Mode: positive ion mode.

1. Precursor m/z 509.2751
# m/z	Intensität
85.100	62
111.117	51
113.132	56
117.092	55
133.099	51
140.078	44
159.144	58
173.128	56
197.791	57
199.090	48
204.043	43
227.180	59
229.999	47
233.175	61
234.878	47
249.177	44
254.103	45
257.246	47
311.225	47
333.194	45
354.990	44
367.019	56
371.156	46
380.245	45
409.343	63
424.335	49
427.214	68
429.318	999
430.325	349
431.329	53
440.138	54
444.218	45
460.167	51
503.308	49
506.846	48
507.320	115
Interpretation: Losses from the precursor: SO3 to 429.318. By mass alone: 117.092 C6H13O2+, 113.132 C8H17+, 111.117 C8H15+, 85.100 C6H13+. No formula scored well. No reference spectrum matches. Retention time: 6.6 min.

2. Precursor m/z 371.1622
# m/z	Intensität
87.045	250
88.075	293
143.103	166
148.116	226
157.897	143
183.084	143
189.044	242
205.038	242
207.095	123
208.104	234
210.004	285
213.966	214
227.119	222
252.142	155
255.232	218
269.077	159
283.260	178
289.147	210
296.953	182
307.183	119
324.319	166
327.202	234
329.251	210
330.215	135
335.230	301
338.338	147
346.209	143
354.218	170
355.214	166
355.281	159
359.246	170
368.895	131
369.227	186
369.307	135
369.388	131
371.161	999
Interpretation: By mass alone: 88.075 C4H10NO+, 87.045 C4H7O2+. No formula scored well. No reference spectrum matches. Retention time: 6.4 min.

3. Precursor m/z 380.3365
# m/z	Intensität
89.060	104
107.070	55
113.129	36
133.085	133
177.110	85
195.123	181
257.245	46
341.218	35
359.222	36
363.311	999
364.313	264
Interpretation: [M+NH4]+ of C20H42O5; probably 3,6,9,12-Tetraoxatetracosan-1-ol, CCCCCCCCCCCCOCCOCCOCCOCCO or a near isomer. Class: Organooxygen compounds. (p = 0.83). Retention time: 6.9 min.
Annotated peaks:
- 107.070 C4H11O3+
- 195.123 C8H19O5+
- 363.311 C20H43O5+ (NH3 lost)
Candidates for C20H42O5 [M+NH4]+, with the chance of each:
- 3,6,9,12-Tetraoxatetracosan-1-ol, CCCCCCCCCCCCOCCOCCOCCOCCO, p=83%
- other, p=17%

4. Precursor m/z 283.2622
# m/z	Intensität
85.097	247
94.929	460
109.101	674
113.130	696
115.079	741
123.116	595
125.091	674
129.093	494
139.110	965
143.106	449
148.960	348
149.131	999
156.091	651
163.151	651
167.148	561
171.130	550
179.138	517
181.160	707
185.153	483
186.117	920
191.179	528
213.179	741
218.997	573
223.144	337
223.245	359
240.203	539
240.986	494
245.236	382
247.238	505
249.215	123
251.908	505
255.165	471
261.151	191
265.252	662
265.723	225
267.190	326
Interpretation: Losses from the precursor: H2O to 265.252. By mass alone: 109.101 C8H13+. No formula scored well. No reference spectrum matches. Retention time: 6.7 min.

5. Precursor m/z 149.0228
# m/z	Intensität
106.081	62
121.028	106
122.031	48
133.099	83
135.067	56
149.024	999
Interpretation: Ion formula probably C8H5O3+. Retention time: 6.5 min.

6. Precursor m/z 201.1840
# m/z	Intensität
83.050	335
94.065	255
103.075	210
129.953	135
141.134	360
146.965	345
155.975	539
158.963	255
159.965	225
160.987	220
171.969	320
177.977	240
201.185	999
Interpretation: Ion formula C12H25O2+; adduct and structure open. A better scan would help confirm this. Some main peaks are unassigned, so the spectrum may be mixed. Retention time: 6.5 min.

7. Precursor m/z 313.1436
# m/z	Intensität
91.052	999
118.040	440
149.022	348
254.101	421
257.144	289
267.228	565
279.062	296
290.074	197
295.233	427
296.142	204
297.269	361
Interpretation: Ion formula probably C19H21O4+. Some main peaks are unassigned, so the spectrum may be mixed. Retention time: 6.5 min.

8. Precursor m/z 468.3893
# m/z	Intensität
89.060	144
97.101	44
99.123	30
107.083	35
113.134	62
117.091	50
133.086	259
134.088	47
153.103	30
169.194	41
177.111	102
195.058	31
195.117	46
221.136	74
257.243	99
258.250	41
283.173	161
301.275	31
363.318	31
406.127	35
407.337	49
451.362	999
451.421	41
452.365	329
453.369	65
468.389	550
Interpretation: Tentatively Hexaethylene glycol monododecyl ether, CCCCCCCCCCCCOCCOCCOCCOCCOCCOCCO or a related isomer (C24H50O7, [M+NH4]+). Class: Organooxygen compounds. (p = 0.68). Retention time: 6.9 min.
Annotated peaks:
- 97.101 C7H13+
- 113.134 C8H17+
- 117.091 C6H13O2+
- 169.194 C12H25+
- 283.173 C12H27O7+
- 407.337 C22H47O6+ (C2H7NO lost)
- 451.362 C24H51O7+ (NH3 lost)
- 468.389 C24H54NO7+ (precursor)
Candidates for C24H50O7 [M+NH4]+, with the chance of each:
- Hexaethylene glycol monododecyl ether, CCCCCCCCCCCCOCCOCCOCCOCCOCCOCCO, p=68%
- other, p=32%

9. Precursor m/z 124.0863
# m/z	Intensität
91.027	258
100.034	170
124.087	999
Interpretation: Ion formula probably C6H10N3+. A better scan would help confirm this. Retention time: 6.6 min.

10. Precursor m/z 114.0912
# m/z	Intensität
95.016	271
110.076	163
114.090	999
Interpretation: Ion formula probably C6H12NO+. A better scan would help confirm this. Retention time: 6.5 min.

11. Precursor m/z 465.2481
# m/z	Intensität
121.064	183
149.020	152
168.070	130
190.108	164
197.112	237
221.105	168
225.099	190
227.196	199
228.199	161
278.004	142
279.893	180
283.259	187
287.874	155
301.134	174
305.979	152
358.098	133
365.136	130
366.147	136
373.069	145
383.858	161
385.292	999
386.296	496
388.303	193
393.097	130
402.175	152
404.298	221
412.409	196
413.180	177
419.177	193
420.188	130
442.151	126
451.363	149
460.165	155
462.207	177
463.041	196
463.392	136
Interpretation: Ion formula probably C20H42NaO8S+. Another ion of the same compound would help confirm this. Some main peaks are unassigned, so the spectrum may be mixed. Retention time: 6.5 min.

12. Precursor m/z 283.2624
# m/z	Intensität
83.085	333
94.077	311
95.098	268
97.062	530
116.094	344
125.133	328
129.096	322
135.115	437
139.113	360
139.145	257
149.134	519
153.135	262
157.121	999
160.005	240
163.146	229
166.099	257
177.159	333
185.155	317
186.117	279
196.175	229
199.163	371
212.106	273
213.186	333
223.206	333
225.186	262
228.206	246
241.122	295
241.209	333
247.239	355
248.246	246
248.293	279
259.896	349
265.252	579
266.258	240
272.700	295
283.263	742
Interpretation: Ion formula probably C18H35O2+. Some main peaks are unassigned, so the spectrum may be mixed. Retention time: 6.7 min.

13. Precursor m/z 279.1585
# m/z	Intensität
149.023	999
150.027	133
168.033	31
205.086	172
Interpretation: Likely formula C16H22O4 ([M+H]+, ion C16H23O4+). Class: Benzene and substituted derivatives. A better scan would help confirm this. (p = 0.84). Retention time: 6.5 min.
Annotated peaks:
- 149.023 C8H5O3+
- 205.086 C12H13O3+ (C4H10O lost)
Candidates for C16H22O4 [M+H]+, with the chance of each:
- Dibutyl phthalate, CCCCOC(=O)c1ccccc1C(=O)OCCCC, p=16%
- Diisobutyl phthalate, CC(C)COC(=O)c1ccccc1C(=O)OCC(C)C, p=5%
- Octyl hydrogen phthalate, CCCCCCCCOC(=O)c1ccccc1C(=O)O, p=4%
- other, p=75%

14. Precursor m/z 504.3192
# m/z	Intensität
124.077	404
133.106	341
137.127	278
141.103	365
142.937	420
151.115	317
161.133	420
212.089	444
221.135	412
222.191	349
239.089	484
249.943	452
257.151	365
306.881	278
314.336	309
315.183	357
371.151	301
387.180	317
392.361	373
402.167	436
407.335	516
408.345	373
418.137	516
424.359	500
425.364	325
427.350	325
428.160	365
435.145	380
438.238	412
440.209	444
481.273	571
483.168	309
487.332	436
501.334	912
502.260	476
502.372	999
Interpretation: Ion formula probably C22H50NO9S+. A better scan would help confirm this. Some main peaks are unassigned, so the spectrum may be mixed. Retention time: 6.6 min.

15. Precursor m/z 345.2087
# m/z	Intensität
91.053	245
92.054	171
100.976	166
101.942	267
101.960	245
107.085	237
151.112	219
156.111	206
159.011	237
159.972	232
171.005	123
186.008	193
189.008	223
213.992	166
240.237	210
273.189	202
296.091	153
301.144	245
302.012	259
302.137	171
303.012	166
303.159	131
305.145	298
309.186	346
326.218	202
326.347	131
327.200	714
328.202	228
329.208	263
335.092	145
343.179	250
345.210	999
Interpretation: Losses from the precursor: H2O to 327.200, 2 H2O to 309.186. No formula scored well. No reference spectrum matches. Retention time: 6.5 min.

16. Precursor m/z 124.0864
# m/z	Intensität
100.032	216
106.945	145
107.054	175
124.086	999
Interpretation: Ion formula probably C6H10N3+. A better scan would help confirm this. Retention time: 6.4 min.

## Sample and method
Organism: Homo sapiens
Acquired on: maXis
Method: C18 positive ESI, maXis Q-TOF
Clinical group: healthy
Treatment: personal products before study
Material: skin swab, Arm
Time: week 0
Study: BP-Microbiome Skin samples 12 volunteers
